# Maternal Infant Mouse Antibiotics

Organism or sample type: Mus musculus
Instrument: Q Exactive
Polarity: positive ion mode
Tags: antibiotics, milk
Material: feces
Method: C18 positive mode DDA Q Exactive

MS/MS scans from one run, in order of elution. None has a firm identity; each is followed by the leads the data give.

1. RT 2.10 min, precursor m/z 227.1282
BIG PEAKS [> 50 %]: 93.0700 [C7H9+]	133.1014 [C10H13+ (loss of C2H6O4)]	147.1170 [C11H15+ (loss of CH4O4)]	149.0600 [C9H9O2+ (loss of C3H10O2)]	165.1276 [C11H17O+ (loss of CH2O3)]	182.1178 | MID-SIZE PEAKS [15–50 %]: 71.0495 [C4H7O+]	81.0701 [C6H9+]	85.0650 [C5H9O+]	95.0857 [C7H11+]	98.0602	105.0700 [C8H9+]	107.0857 [C8H11+]	123.0806 [C8H11O+]	141.0911 [C8H13O2+ (loss of C4H6O2)]	149.0963 [C10H13O+ (loss of C2H6O3)]	151.1120 [C10H15O+ (loss of C2H4O3)]	167.1069 [C10H15O2+ (loss of C2H4O2)]	193.1224	210.1490 | SMALL PEAKS [≤ 15 %]: 67.0546 [C5H7+]	79.0545 [C6H7+]	91.0543 [C7H7+]	119.0857 [C9H11+]	121.1013	131.0858 [C10H11+ (loss of C2H8O4)]	154.1227	175.1118
Call: C12H19O4+; most likely C12H18O4 as [M+H]+. No structure assigned.

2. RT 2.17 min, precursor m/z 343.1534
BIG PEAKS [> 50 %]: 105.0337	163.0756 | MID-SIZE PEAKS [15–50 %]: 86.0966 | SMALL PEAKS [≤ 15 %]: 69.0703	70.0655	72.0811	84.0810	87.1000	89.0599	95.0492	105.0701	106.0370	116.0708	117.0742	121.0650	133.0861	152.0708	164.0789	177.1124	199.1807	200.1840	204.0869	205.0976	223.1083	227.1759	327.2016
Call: Fragments with one fitting formula: 133.0861 C6H13O3+, 116.0708 C5H10NO2+, 89.0599 C4H9O2+, 86.0966 C5H12N+. Commonly read as 86.0966 (leucine or isoleucine immonium), though other structures fit.

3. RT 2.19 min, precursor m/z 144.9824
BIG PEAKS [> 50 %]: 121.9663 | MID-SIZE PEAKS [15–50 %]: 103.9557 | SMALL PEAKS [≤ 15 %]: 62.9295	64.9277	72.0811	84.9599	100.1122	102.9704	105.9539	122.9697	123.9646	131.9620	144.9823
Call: Reads as inorganic or metal-containing ion.
